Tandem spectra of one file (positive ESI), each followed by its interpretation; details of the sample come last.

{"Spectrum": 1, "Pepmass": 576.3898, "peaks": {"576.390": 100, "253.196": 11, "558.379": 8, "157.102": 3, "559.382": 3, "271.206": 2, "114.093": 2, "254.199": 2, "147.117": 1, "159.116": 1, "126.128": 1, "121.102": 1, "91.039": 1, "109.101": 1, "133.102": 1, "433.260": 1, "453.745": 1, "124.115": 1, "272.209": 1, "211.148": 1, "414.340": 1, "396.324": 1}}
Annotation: [M+H]+ of C33H53NO7; a weak lead is 3beta-{O-glucopyranosyloxy}-22alphaN-spirosol-5-ene, CC1CCC2(NC1)OC1CC3C4CC=C5CC(OC6OC(CO)C(O)C(O)C6O)CCC5(C)C4CCC3(C)C1C2C or something close to it. Class: Steroids and steroid derivatives. Estimated probability 0.57. Eluted at 272 s.
Assigned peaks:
91.039 = C3H7O3+
109.101 = C8H13+
114.093 = C6H12NO+
121.102 = C9H13+
126.128 = C8H16N+
133.102 = C10H13+
147.117 = C11H15+
157.102 = C12H13+
159.116 = C12H15+
211.148 = C16H19+
253.196 = C19H25+
271.206 = C19H27O+
414.340 = C27H44NO2+ (C6H10O5 lost)
433.260 = C25H37O6+ (C8H17NO lost)
558.379 = C33H52NO6+ (H2O lost)
576.390 = C33H54NO7+ precursor
Ranked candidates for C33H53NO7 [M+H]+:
3beta-{O-glucopyranosyloxy}-22alphaN-spirosol-5-ene, CC1CCC2(NC1)OC1CC3C4CC=C5CC(OC6OC(CO)C(O)C(O)C6O)CCC5(C)C4CCC3(C)C1C2C (57%)
not listed (43%)

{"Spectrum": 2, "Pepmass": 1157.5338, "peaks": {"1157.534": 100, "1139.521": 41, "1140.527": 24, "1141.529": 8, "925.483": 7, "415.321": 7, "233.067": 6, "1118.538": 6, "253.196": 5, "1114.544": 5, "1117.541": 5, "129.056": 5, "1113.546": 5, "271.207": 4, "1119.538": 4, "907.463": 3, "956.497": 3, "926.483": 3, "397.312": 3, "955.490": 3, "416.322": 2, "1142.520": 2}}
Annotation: C54H86NaO25+; most likely C54H86O25 as [M+Na]+. No structure assigned. Class: Steroids and steroid derivatives. Another ion of the same compound would help confirm this. Estimated probability 0.73. Eluted at 287 s.
Assigned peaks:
129.056 = C6H9O3+
233.067 = C9H13O7+
1113.546 = C53H86NaO23+ (CO2 lost)
1119.538 = C53H83O25+ (CH3Na lost)
1139.521 = C54H84NaO24+ (H2O lost)
1157.534 = C54H86NaO25+ precursor

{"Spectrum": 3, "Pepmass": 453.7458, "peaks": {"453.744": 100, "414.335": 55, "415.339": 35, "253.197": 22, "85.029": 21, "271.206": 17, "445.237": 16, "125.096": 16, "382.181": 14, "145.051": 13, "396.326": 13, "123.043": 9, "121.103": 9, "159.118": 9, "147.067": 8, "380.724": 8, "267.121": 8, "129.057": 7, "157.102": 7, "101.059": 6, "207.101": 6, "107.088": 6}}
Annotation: By mass alone: 159.118 C12H15+, 121.103 C9H13+, 85.029 C4H5O2+. Eluted at 273 s.

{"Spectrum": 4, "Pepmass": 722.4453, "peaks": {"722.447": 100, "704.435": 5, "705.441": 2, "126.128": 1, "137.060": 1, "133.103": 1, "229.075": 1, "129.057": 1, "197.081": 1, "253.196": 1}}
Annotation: Neutral losses: H2O to 704.435. By mass alone: 126.128 C8H16N+. Formula candidates: C46H60NO6+, score 0.44. Eluted at 254 s.

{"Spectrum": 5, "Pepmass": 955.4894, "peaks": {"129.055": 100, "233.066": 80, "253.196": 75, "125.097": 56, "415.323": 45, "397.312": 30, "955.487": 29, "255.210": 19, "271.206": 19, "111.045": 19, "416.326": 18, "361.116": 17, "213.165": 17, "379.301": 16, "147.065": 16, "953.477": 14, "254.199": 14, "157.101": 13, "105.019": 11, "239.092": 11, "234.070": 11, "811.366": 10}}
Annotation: C48H75O19+; most likely C48H74O19 as [M+H]+. No structure assigned. Estimated probability 0.75. Eluted at 304 s.
Assigned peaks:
105.019 = C3H5O4+
111.045 = C6H7O2+
125.097 = C8H13O+
129.055 = C6H9O3+
147.065 = C6H11O4+
157.101 = C12H13+
213.165 = C16H21+
233.066 = C9H13O7+
239.092 = C12H15O5+
253.196 = C19H25+
255.210 = C19H27+
271.206 = C19H27O+
361.116 = C15H21O10+
379.301 = C27H39O+
397.312 = C27H41O2+
415.323 = C27H43O3+
955.487 = C48H75O19+ precursor

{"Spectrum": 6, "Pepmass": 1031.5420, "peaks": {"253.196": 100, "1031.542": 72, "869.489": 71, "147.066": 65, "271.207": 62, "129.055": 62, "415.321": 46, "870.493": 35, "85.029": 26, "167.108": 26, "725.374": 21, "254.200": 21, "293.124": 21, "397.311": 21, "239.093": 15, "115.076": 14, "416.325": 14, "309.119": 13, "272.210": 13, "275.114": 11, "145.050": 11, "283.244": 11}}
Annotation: Ion formula C51H83O21+; adduct and structure open. Class: Steroids and steroid derivatives. This scan alone may not settle the call. Estimated probability 0.98. Eluted at 279 s.
Assigned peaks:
85.029 = C4H5O2+
115.076 = C6H11O2+
129.055 = C6H9O3+
145.050 = C6H9O4+
147.066 = C6H11O4+
167.108 = C10H15O2+
239.093 = C12H15O5+
253.196 = C19H25+
271.207 = C19H27O+
275.114 = C12H19O7+
283.244 = C21H31+
293.124 = C12H21O8+
309.119 = C12H21O9+
397.311 = C27H41O2+
415.321 = C27H43O3+
725.374 = C37H57O14+
869.489 = C45H73O16+ (C6H10O5 lost)
1031.542 = C51H83O21+ precursor

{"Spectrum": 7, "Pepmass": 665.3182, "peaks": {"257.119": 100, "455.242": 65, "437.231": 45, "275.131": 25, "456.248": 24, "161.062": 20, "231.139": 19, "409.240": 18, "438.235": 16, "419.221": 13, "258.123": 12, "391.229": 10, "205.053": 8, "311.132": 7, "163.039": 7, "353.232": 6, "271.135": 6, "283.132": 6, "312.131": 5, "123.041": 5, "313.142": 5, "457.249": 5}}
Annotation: Ion formula probably C34H49O13+. Estimated probability 0.54. Eluted at 314 s.
Assigned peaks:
161.062 = C10H9O2+
163.039 = C9H7O3+
205.053 = C11H9O4+
231.139 = C15H19O2+
257.119 = C16H17O3+
271.135 = C17H19O3+
275.131 = C16H19O4+
283.132 = C18H19O3+
313.142 = C19H21O4+
391.229 = C26H31O3+
409.240 = C26H33O4+
437.231 = C27H33O5+
455.242 = C27H35O6+

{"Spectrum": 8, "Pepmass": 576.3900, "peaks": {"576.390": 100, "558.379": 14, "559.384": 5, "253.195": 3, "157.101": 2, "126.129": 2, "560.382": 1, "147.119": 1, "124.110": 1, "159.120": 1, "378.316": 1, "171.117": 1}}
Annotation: [M+H]+ of C33H53NO7; a weak lead is 3beta-{O-glucopyranosyloxy}-22alphaN-spirosol-5-ene, CC1CCC2(NC1)OC1CC3C4CC=C5CC(OC6OC(CO)C(O)C(O)C6O)CCC5(C)C4CCC3(C)C1C2C or something close to it. Class: Steroids and steroid derivatives. Estimated probability 0.53. Eluted at 252 s.
Assigned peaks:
126.129 = C8H16N+
147.119 = C11H15+
157.101 = C12H13+
253.195 = C19H25+
558.379 = C33H52NO6+ (H2O lost)
576.390 = C33H54NO7+ precursor
Ranked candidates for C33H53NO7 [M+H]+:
3beta-{O-glucopyranosyloxy}-22alphaN-spirosol-5-ene, CC1CCC2(NC1)OC1CC3C4CC=C5CC(OC6OC(CO)C(O)C(O)C6O)CCC5(C)C4CCC3(C)C1C2C (53%)
not listed (47%)

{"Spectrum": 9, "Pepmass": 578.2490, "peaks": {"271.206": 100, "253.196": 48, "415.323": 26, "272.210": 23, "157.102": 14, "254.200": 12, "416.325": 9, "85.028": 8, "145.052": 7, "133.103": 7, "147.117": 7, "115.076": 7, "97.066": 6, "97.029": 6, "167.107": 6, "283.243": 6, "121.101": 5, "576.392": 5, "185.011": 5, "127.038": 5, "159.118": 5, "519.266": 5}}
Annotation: By mass alone: 133.103 C10H13+. Formula candidates: C30H41KN3O4S+, score 0.46. Eluted at 286 s.

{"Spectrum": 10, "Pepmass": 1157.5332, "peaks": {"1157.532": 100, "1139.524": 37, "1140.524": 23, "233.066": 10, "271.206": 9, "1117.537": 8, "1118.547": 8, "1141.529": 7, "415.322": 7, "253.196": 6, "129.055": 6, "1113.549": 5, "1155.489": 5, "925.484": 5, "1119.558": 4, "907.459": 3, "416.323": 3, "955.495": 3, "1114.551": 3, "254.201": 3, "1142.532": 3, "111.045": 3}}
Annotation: C54H86NaO25+; most likely C54H86O25 as [M+Na]+. No structure assigned. Class: Steroids and steroid derivatives. Another ion of the same compound would help confirm this. Estimated probability 0.73. Eluted at 286 s.
Assigned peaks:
111.045 = C6H7O2+
129.055 = C6H9O3+
1113.549 = C53H86NaO23+ (CO2 lost)
1139.524 = C54H84NaO24+ (H2O lost)
1157.532 = C54H86NaO25+ precursor

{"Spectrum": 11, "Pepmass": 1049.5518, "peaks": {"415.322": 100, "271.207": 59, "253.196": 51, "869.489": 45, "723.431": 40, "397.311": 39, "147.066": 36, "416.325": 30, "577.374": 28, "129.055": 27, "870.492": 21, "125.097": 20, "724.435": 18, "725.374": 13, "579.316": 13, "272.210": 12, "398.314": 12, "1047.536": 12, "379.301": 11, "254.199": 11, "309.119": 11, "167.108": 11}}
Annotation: [M+H]+ of C51H84O22; a weak lead is CC(CCC1(O)OC2CC3C4CC=C5CC(OC6OC(CO)C(OC7OC(C)C(O)C(O)C7OC7OC(C)C(O)C(O)C7O)C(O)C6O)CCC5(C)C4CCC3(C)C2C1C)COC1OC(CO)C(O)C(O)C1O or something close to it. Class: Steroids and steroid derivatives. Estimated probability 0.53. Eluted at 276 s.
Assigned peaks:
125.097 = C8H13O+
129.055 = C6H9O3+
147.066 = C6H11O4+
167.108 = C10H15O2+
253.196 = C19H25+
271.207 = C19H27O+
309.119 = C12H21O9+
379.301 = C27H39O+
397.311 = C27H41O2+
415.322 = C27H43O3+
577.374 = C33H53O8+
579.316 = C31H47O10+
723.431 = C39H63O12+
725.374 = C37H57O14+
869.489 = C45H73O16+ (C6H12O6 lost)
Ranked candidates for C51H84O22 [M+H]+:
Protodioscin, CC(CCC1(O)OC2CC3C4CC=C5CC(OC6OC(CO)C(OC7OC(C)C(O)C(O)C7O)C(O)C6OC6OC(C)C(O)C(O)C6O)CCC5(C)C4CCC3(C)C2C1C)COC1OC(CO)C(O)C(O)C1O (30%)
CC(CCC1(O)OC2CC3C4CC=C5CC(OC6OC(CO)C(OC7OC(C)C(O)C(O)C7OC7OC(C)C(O)C(O)C7O)C(O)C6O)CCC5(C)C4CCC3(C)C2C1C)COC1OC(CO)C(O)C(O)C1O (7%)
CC(CCC1(O)OC2CC3C4CC=C5CC(OC6OC(CO)C(O)C(OC7OC(C)C(O)C(O)C7OC7OC(C)C(O)C(O)C7O)C6O)CCC5(C)C4CCC3(C)C2C1C)COC1OC(CO)C(O)C(O)C1O (7%)
CC(COC1OC(CO)C(O)C(O)C1O)CC(O)C1OC2CC3C4CC=C5CC(OC6OC(CO)C(OC7OC(C)C(O)C(O)C7O)C(O)C6OC6OC(C)C(O)C(O)C6O)CCC5(C)C4CCC3(C)C2C1C (6%)
CC(CCC1(O)OC2CC3C4CC=C5CC(OC6OC(CO)C(O)C(OC7OC(C)C(O)C(O)C7O)C6OC6OC(C)C(O)C(O)C6O)CCC5(C)C4CCC3(C)C2C1C)COC1OC(CO)C(O)C(O)C1O (5%)
not listed (45%)

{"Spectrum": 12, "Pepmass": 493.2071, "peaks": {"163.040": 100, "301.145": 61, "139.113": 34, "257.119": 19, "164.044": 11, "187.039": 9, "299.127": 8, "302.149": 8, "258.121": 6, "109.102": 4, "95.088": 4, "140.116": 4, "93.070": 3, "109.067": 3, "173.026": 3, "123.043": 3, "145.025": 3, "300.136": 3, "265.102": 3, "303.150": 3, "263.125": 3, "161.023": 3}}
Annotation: Formula candidates: C26H29N4O6+, score 0.18. Eluted at 341 s.

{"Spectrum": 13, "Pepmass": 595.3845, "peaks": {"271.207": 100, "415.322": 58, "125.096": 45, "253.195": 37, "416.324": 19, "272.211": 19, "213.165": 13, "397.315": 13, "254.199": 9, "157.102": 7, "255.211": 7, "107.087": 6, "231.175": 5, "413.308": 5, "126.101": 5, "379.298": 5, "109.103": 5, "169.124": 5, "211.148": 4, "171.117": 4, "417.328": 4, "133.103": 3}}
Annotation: Ion formula probably C33H55O9+. Class: Steroids and steroid derivatives. Estimated probability 0.67. Eluted at 275 s.
Assigned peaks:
107.087 = C8H11+
109.103 = C8H13+
125.096 = C8H13O+
157.102 = C12H13+
169.124 = C10H17O2+
211.148 = C16H19+
213.165 = C16H21+
231.175 = C16H23O+
253.195 = C19H25+
255.211 = C19H27+
271.207 = C19H27O+
397.315 = C27H41O2+ (C6H14O7 lost)
413.308 = C27H41O3+ (C6H14O6 lost)
415.322 = C27H43O3+ (C6H12O6 lost)

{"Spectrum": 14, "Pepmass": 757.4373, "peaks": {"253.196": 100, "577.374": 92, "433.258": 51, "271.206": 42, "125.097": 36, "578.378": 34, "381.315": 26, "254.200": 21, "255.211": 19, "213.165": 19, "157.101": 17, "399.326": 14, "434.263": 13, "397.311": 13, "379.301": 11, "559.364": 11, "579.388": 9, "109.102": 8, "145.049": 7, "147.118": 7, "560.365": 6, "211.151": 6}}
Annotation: C39H65O14+; most likely C39H64O14 as [M+H]+. No structure assigned. Class: Steroids and steroid derivatives. Estimated probability 0.87. Eluted at 278 s.
Assigned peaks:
109.102 = C8H13+
125.097 = C8H13O+
145.049 = C6H9O4+
147.118 = C11H15+
157.101 = C12H13+
211.151 = C16H19+
213.165 = C16H21+
253.196 = C19H25+
255.211 = C19H27+
271.206 = C19H27O+
379.301 = C27H39O+
381.315 = C27H41O+
397.311 = C27H41O2+
399.326 = C27H43O2+
433.258 = C25H37O6+
559.364 = C33H51O7+ (C6H14O7 lost)
577.374 = C33H53O8+ (C6H12O6 lost)
579.388 = C33H55O8+ (C6H10O6 lost)
Ranked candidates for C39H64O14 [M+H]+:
CC(CCC1(O)OC2CC3C4CC=C5CC(OC6OC(CO)C(O)C(O)C6O)CCC5(C)C4CCC3(C)C2C1C)COC1OC(CO)C(O)C(O)C1O (15%)
not listed (85%)

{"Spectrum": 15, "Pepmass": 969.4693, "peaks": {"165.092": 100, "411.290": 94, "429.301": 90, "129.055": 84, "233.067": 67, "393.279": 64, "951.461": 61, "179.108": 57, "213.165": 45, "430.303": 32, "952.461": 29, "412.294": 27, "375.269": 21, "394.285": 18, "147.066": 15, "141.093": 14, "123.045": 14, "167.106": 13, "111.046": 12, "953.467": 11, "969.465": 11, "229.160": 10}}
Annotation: C48H73O20+; most likely C48H72O20 as [M+H]+. No structure assigned. Class: Steroids and steroid derivatives. Estimated probability 0.80. Eluted at 308 s.
Assigned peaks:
111.046 = C6H7O2+
129.055 = C6H9O3+
141.093 = C8H13O2+
147.066 = C6H11O4+
165.092 = C10H13O2+
167.106 = C10H15O2+
179.108 = C11H15O2+
213.165 = C16H21+
229.160 = C16H21O+
233.067 = C9H13O7+
375.269 = C27H35O+
393.279 = C27H37O2+
411.290 = C27H39O3+
429.301 = C27H41O4+
951.461 = C48H71O19+ (H2O lost)
969.465 = C48H73O20+ precursor

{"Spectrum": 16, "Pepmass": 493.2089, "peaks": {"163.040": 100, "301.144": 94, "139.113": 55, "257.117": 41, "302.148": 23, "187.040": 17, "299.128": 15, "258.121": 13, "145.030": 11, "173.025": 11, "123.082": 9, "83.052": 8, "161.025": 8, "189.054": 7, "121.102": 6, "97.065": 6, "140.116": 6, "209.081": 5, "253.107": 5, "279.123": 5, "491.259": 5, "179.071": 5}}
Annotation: By mass alone: 121.102 C9H13+. Formula candidates: C26H29N4O6+, score 0.27. Eluted at 340 s.

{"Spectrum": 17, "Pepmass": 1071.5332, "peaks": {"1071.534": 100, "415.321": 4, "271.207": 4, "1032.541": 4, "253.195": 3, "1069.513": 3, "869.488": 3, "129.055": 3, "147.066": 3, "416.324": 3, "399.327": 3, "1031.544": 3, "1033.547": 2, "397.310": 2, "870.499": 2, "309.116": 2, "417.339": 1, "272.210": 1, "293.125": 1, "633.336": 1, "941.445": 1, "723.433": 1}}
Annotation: Ion formula probably C51H84NaO22+. Estimated probability 0.62. Eluted at 278 s.
Assigned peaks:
129.055 = C6H9O3+
147.066 = C6H11O4+
941.445 = C44H70NaO20+ (C7H14O2 lost)
1071.534 = C51H84NaO22+ precursor
Ranked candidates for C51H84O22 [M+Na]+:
Protodioscin, CC(CCC1(O)OC2CC3C4CC=C5CC(OC6OC(CO)C(OC7OC(C)C(O)C(O)C7O)C(O)C6OC6OC(C)C(O)C(O)C6O)CCC5(C)C4CCC3(C)C2C1C)COC1OC(CO)C(O)C(O)C1O (30%)
CC(CCC1(O)OC2CC3C4CC=C5CC(OC6OC(CO)C(OC7OC(C)C(O)C(O)C7OC7OC(C)C(O)C(O)C7O)C(O)C6O)CCC5(C)C4CCC3(C)C2C1C)COC1OC(CO)C(O)C(O)C1O (5%)
not listed (65%)

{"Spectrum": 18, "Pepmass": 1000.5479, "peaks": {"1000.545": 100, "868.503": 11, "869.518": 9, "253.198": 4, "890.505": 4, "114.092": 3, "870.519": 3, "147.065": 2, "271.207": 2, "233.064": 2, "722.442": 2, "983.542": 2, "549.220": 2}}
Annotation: C50H82NO19+; most likely C50H81NO19 as [M+H]+. No structure assigned. This scan alone may not settle the call. Estimated probability 0.79. Eluted at 275 s.
Assigned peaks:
114.092 = C6H12NO+
147.065 = C6H11O4+
253.198 = C19H25+
271.207 = C19H27O+
722.442 = C35H64NO14+
1000.545 = C50H82NO19+ precursor
Ranked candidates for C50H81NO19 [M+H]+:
CC1CCC2(NC1)OC1CC3C4CC=C5CC(OC6OC(CO)C(OC7OC(C)C(O)C(O)C7OC7OCC(O)C(O)C7O)C(O)C6OC6OC(C)C(O)C(O)C6O)CCC5(C)C4CCC3(C)C1C2C (30%)
CC1CCC2(NC1)OC1CC3C4CC=C5CC(OC6OC(CO)C(OC7OC(C)C(O)C(O)C7O)C(OC7OCC(O)C(O)C7O)C6OC6OC(C)C(O)C(O)C6O)CCC5(C)C4CCC3(C)C1C2C (5%)
not listed (65%)

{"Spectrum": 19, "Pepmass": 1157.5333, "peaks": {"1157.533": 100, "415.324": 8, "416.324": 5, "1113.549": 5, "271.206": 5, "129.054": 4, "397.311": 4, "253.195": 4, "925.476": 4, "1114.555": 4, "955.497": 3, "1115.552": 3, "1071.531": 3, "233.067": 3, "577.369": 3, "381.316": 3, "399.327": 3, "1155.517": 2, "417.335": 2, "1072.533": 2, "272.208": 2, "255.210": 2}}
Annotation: Ion formula probably C54H86NaO25+. Class: Steroids and steroid derivatives. Another ion of the same compound would help confirm this. Estimated probability 0.77. Eluted at 283 s.
Assigned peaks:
233.067 = C9H13O7+
1113.549 = C53H86NaO23+ (CO2 lost)
1157.533 = C54H86NaO25+ precursor

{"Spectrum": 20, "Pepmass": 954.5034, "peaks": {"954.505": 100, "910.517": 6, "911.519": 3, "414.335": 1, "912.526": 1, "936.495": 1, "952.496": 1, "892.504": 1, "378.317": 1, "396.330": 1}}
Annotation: Neutral losses: H2O to 936.495, CO2 to 910.517. Eluted at 258 s.

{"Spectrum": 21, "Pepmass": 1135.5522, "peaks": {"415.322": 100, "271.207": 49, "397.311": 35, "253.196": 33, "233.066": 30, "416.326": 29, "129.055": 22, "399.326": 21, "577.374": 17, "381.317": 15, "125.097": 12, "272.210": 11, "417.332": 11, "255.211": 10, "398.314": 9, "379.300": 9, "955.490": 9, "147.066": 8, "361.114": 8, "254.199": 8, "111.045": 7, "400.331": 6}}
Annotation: Ion formula probably C54H87O25+. Another ion of the same compound would help confirm this. Estimated probability 0.78. Eluted at 284 s.
Assigned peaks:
111.045 = C6H7O2+
125.097 = C8H13O+
129.055 = C6H9O3+
147.066 = C6H11O4+
233.066 = C9H13O7+
253.196 = C19H25+
255.211 = C19H27+
271.207 = C19H27O+
361.114 = C15H21O10+
379.300 = C27H39O+
381.317 = C27H41O+
397.311 = C27H41O2+
399.326 = C27H43O2+
415.322 = C27H43O3+
955.490 = C48H75O19+ (C6H12O6 lost)

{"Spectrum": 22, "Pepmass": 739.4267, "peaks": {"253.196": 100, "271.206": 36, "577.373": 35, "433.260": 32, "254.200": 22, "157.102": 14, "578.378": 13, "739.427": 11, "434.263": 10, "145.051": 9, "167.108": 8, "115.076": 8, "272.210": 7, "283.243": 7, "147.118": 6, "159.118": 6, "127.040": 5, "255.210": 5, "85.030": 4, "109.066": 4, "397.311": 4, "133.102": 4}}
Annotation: [M+H-H2O]+ of C39H64O14; a weak lead is CC(CCC1(O)OC2CC3C4CC=C5CC(OC6OC(CO)C(O)C(O)C6O)CCC5(C)C4CCC3(C)C2C1C)COC1OC(CO)C(O)C(O)C1O or something close to it. Class: Steroids and steroid derivatives. Estimated probability 0.51. Eluted at 279 s.
Assigned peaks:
85.030 = C4H5O2+
109.066 = C7H9O+
115.076 = C6H11O2+
127.040 = C6H7O3+
145.051 = C6H9O4+
147.118 = C11H15+
157.102 = C12H13+
159.118 = C12H15+
167.108 = C10H15O2+
253.196 = C19H25+
255.210 = C19H27+
271.206 = C19H27O+
283.243 = C21H31+
433.260 = C25H37O6+
577.373 = C33H53O8+ (C6H10O5 lost)
739.427 = C39H63O13+ precursor
Ranked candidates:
CC(CCC1(O)OC2CC3C4CC=C5CC(OC6OC(CO)C(O)C(O)C6O)CCC5(C)C4CCC3(C)C2C1C)COC1OC(CO)C(O)C(O)C1O as [M+H-H2O]+ (13%)
Funkioside C, CC1CCC2(OC1)OC1CC3C4CC=C5CC(OC6OC(CO)C(OC7OC(CO)C(O)C(O)C7O)C(O)C6O)CCC5(C)C4CCC3(C)C1C2C as [M+H]+ (13%)
Melongoside F, CC1CCC2(OC1)OC1CC3C4CC=C5CC(OC6OC(CO)C(O)C(O)C6OC6OC(CO)C(O)C(O)C6O)CCC5(C)C4CCC3(C)C1C2C as [M+H]+ (7%)
CC1CCC2(OC1)OC1CC3C4CC=C5CC(OC6OC(CO)C(O)C(OC7OC(CO)C(O)C(O)C7O)C6O)CCC5(C)C4CCC3(C)C1C2C as [M+H]+ (4%)
not listed (63%)

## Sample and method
Source given for the study: Homo sapiens
MS platform: maXis
Method: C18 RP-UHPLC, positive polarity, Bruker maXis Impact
Material: eggplant
Extract: ethanol
Data set: CIAO C18-LC-MS/MS Positive Polarity
